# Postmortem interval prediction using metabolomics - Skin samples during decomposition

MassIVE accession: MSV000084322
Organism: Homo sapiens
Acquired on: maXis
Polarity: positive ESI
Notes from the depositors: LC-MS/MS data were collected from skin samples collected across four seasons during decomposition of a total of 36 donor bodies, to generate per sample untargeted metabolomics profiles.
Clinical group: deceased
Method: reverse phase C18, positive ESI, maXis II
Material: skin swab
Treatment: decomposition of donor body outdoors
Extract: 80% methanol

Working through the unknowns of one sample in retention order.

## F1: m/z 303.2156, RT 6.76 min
DOMINANT (>50%): m/z 145.086 [C7H13O3+]
MINOR (5-20%): m/z 89.023 [C3H5O3+] / 146.089 / 201.145 / 202.155
TRACE (<5%): m/z 219.163
[M+H]+ of C16H30O5, probably dibutyl 2-butoxybutanedioate, CCCCOC(=O)CC(OCCCC)C(=O)OCCCC. (p = 0.71).
Possible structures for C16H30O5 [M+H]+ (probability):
- dibutyl 2-butoxybutanedioate, CCCCOC(=O)CC(OCCCC)C(=O)OCCCC 0.71
- bis(2-methylpropyl) 2-(2-methylpropoxy)butanedioate, CC(C)COC(=O)CC(OCC(C)C)C(=O)OCC(C)C 0.03
- other 0.26

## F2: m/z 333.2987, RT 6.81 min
DOMINANT (>50%): m/z 151.098 [C6H15O4+]
MAJOR (20-50%): m/z 133.089
MINOR (5-20%): m/z 85.103 / 86.102 / 89.061 / 97.092 / 99.117 [C7H15+] / 107.072 [C4H11O3+] / 113.136 / 183.212 [C13H27+] / 227.245
TRACE (<5%): m/z 87.109 / 152.087 / 245.124 / 257.052 / 331.310
[M+H]+ of C19H40O4; a weak lead is 2-[2-(2-tridecoxyethoxy)ethoxy]ethanol, CCCCCCCCCCCCCOCCOCCOCCO or something close to it. Class: Organooxygen compounds. (p = 0.54).
Possible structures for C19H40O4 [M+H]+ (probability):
- 2-[2-(2-tridecoxyethoxy)ethoxy]ethanol, CCCCCCCCCCCCCOCCOCCOCCO 0.54
- 2-[2-[2-(2-pentyloctoxy)ethoxy]ethoxy]ethanol, CCCCCCC(CCCCC)COCCOCCOCCO 0.04
- 2-[2-(2-tridecan-5-yloxyethoxy)ethoxy]ethanol, CCCCCCCCC(CCCC)OCCOCCOCCO 0.03
- other 0.39

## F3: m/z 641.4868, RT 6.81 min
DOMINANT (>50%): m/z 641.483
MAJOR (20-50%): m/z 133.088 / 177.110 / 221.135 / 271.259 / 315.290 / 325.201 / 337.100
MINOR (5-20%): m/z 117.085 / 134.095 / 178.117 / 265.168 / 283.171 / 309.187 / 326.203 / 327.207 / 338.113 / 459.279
Tentative composition C33H69O11+. This scan alone may not settle the call.

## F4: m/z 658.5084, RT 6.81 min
DOMINANT (>50%): m/z 658.503 [C33H72NO11+ precursor]
MAJOR (20-50%): m/z 177.112 [C8H17O4+] / 355.281 [C21H39O4+]
MINOR (5-20%): m/z 89.060 [C4H9O2+] / 117.094 / 133.089 / 183.210 [C13H27+] / 223.154 [C10H23O5+] / 598.467 / 641.473 / 642.467 / 642.505
TRACE (<5%): m/z 195.128 / 221.145 / 239.149 [C10H23O6+] / 445.227 / 597.457 [C31H65O10+ loss of C2H7NO] / 641.351
Tentative composition C33H72NO11+. (p = 0.58)

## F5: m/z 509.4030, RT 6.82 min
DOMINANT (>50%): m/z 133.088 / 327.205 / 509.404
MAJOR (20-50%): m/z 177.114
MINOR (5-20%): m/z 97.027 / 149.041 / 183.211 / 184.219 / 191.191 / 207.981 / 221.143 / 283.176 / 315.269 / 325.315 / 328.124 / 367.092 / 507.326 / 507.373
Tentative composition C27H57O8+. This scan alone may not settle the call.

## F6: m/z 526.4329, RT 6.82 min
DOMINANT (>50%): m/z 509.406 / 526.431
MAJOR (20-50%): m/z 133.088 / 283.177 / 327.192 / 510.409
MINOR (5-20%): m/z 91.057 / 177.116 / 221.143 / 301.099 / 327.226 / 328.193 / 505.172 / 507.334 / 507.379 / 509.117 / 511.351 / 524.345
Tentative composition C27H60NO8+. This scan alone may not settle the call.

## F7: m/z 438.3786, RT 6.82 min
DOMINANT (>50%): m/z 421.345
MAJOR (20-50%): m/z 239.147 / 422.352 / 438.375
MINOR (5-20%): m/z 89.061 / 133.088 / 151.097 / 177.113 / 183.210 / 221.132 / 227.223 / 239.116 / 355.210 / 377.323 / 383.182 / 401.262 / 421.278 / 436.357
Tentative composition C23H52NO6+. This scan alone may not settle the call.

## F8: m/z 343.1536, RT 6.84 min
DOMINANT (>50%): m/z 163.075 [C10H11O2+ (*CC(C)OC(=O)c1ccccc1)]
MAJOR (20-50%): m/z 105.035 [C7H5O+ benzoyl]
MINOR (5-20%): m/z 163.027 / 164.081
TRACE (<5%): m/z 106.024
[M+H]+ of C20H22O5, probably Di(propylene glycol) dibenzoate, CC(COCC(C)OC(=O)c1ccccc1)OC(=O)c1ccccc1. This scan alone may not settle the call. (p = 0.76).
Possible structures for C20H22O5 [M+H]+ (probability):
- Di(propylene glycol) dibenzoate, CC(COCC(C)OC(=O)c1ccccc1)OC(=O)c1ccccc1 0.76
- other 0.24

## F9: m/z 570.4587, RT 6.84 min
DOMINANT (>50%): m/z 570.456 [C29H64NO9+ precursor]
MAJOR (20-50%): m/z 553.428 [C29H61O9+ loss of NH3]
MINOR (5-20%): m/z 133.087 [C6H13O3+] / 163.072 / 177.116 / 371.235 / 554.429 / 555.435
TRACE (<5%): m/z 103.039 [C4H7O3+] / 178.114 / 183.210 [C13H27+] / 184.214 / 221.131 [C17H17+] / 271.268 / 283.176 [C12H27O7+] / 327.201 [C14H31O8+] / 371.190 / 568.374
Composition C29H64NO9+; not identified further. Class: Organooxygen compounds. This scan alone may not settle the call. (p = 0.94)

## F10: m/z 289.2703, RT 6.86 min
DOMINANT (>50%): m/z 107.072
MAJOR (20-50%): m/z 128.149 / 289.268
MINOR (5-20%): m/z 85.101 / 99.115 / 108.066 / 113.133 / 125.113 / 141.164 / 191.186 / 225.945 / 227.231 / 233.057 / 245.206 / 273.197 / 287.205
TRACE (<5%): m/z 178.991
Composition C17H37O3+; not identified further. This scan alone may not settle the call.

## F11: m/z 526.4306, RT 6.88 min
DOMINANT (>50%): m/z 509.402 [C27H57O8+ loss of NH3] / 526.427 [C27H60NO8+ precursor]
MAJOR (20-50%): m/z 133.085 / 177.112 / 510.407
MINOR (5-20%): m/z 221.137 / 239.152 / 271.267 / 315.283 / 327.197 / 465.387 / 511.405
TRACE (<5%): m/z 89.061 / 117.093 [C6H13O2+] / 134.094 / 283.147 / 465.338
Ion C27H60NO8+, likely [M+NH4]+ of C27H56O8; structure open. Class: Organooxygen compounds. (p = 0.88).
Possible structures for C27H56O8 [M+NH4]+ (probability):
- CCCCCCCCCCCCCOCCOCCOCCOCCOCCOCCOCCO 0.22
- CC(C)CCCCCCCCCCOCCOCCOCCOCCOCCOCCOCCO 0.16
- other 0.62

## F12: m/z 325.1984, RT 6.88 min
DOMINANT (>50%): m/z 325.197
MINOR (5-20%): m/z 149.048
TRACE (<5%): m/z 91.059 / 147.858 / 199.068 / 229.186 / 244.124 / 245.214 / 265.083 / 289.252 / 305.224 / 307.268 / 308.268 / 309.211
Composition C16H30NaO5+; not identified further. This ion alone may not settle the call.

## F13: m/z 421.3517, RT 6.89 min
DOMINANT (>50%): m/z 133.088 / 239.150 [C10H23O6+] / 421.349 [C23H49O6+ precursor]
MAJOR (20-50%): m/z 180.983
MINOR (5-20%): m/z 89.062 / 177.109 / 195.120 / 241.167 / 252.162 / 271.226 / 280.201 / 315.292 [C19H39O3+] / 349.175 / 355.295 / 365.137 / 367.199 / 377.319 / 419.278
Tentative composition C23H49O6+. (p = 0.60)

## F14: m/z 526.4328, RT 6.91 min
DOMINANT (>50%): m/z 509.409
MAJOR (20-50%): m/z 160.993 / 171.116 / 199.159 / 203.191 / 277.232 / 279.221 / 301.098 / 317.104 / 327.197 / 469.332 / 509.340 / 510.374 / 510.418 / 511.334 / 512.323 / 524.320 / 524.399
Tentative composition C27H60NO8+. This scan alone may not settle the call. Some main peaks are unassigned, so the spectrum may be mixed.

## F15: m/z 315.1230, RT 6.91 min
DOMINANT (>50%): m/z 149.059 [C9H9O2+ (*CCOC(=O)c1ccccc1)]
MAJOR (20-50%): m/z 105.033 [C7H5O+ benzoyl] / 150.063
MINOR (5-20%): m/z 106.039 / 149.011 / 149.133 / 295.156
TRACE (<5%): m/z 97.049
[M+H]+ of C18H18O5, probably Diethylene glycol dibenzoate, O=C(OCCOCCOC(=O)c1ccccc1)c1ccccc1. This scan alone may not settle the call. (p = 0.87).
Possible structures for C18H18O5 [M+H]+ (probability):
- Diethylene glycol dibenzoate, O=C(OCCOCCOC(=O)c1ccccc1)c1ccccc1 0.87
- other 0.13

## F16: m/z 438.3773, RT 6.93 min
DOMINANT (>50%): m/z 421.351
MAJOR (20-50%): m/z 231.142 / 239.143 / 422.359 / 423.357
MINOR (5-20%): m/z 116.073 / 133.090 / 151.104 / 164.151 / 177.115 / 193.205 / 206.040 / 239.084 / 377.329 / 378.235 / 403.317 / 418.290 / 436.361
Tentative composition C23H52NO6+. This scan alone may not settle the call.

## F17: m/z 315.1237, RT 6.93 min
DOMINANT (>50%): m/z 149.059 [C9H9O2+]
MAJOR (20-50%): m/z 105.033 [C7H5O+]
MINOR (5-20%): m/z 133.139 / 149.011 / 155.117 / 237.138 / 263.145 / 313.231 / 313.271
Tentatively Diethylene glycol dibenzoate, O=C(OCCOCCOC(=O)c1ccccc1)c1ccccc1 (C18H18O5, [M+H]+). This scan alone may not settle the call. (p = 0.62).
Possible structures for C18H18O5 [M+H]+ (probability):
- Diethylene glycol dibenzoate, O=C(OCCOCCOC(=O)c1ccccc1)c1ccccc1 0.62
- other 0.38

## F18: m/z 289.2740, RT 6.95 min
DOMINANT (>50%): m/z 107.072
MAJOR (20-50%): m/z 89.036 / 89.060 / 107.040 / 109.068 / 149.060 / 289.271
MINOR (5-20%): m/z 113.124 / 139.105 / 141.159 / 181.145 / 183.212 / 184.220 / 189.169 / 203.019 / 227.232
Composition C17H37O3+; not identified further. This scan alone may not settle the call.

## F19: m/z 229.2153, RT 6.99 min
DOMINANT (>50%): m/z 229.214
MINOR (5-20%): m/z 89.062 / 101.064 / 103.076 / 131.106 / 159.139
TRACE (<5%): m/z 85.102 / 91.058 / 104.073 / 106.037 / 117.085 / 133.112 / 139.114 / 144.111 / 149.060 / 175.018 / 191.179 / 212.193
Composition C14H29O2+; not identified further. This scan alone may not settle the call.

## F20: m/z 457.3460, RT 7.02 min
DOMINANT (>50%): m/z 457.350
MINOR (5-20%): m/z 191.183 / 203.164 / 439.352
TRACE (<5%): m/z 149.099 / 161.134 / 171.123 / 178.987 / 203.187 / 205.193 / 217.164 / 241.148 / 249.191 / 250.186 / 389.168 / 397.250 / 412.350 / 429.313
Neutral losses: C2H4 to 429.313.

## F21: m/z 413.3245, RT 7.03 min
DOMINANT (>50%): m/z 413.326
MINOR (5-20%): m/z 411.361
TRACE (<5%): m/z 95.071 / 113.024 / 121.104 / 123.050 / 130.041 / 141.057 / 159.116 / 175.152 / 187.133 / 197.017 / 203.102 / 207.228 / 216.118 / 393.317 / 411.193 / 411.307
Tentative composition C24H45O5+. This scan alone may not settle the call.

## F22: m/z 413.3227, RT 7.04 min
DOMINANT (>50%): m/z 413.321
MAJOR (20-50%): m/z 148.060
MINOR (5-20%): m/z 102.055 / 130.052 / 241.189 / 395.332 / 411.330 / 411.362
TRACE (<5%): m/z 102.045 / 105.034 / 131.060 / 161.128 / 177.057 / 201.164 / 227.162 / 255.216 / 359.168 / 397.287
Low-mass fragments fit 102.055 C4H8NO2+.

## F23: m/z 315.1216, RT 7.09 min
DOMINANT (>50%): m/z 149.059 [C9H9O2+ (*CCOC(=O)c1ccccc1)]
MAJOR (20-50%): m/z 105.036
MINOR (5-20%): m/z 83.085 [C6H11+] / 174.141 / 193.054 / 201.158 / 231.119 / 256.266 / 257.147 / 257.264 / 273.123 / 296.275 / 297.283 / 313.244 / 313.275
TRACE (<5%): m/z 150.062
[M+H]+ of C18H18O5, probably Diethylene glycol dibenzoate, O=C(OCCOCCOC(=O)c1ccccc1)c1ccccc1. (p = 0.83).
Possible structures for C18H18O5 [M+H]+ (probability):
- Diethylene glycol dibenzoate, O=C(OCCOCCOC(=O)c1ccccc1)c1ccccc1 0.83
- other 0.17

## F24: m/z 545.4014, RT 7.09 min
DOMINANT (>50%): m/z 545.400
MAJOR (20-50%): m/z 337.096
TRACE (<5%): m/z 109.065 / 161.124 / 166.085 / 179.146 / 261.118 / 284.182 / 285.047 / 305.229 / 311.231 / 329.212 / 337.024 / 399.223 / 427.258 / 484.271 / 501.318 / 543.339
Tentative composition C28H58NaO8+. This ion alone may not settle the call.

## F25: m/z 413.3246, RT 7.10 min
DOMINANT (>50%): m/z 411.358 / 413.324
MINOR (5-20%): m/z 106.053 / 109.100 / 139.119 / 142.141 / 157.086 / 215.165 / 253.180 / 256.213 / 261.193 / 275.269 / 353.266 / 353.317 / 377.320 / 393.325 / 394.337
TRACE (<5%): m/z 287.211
Tentative composition C24H45O5+. This scan alone may not settle the call.
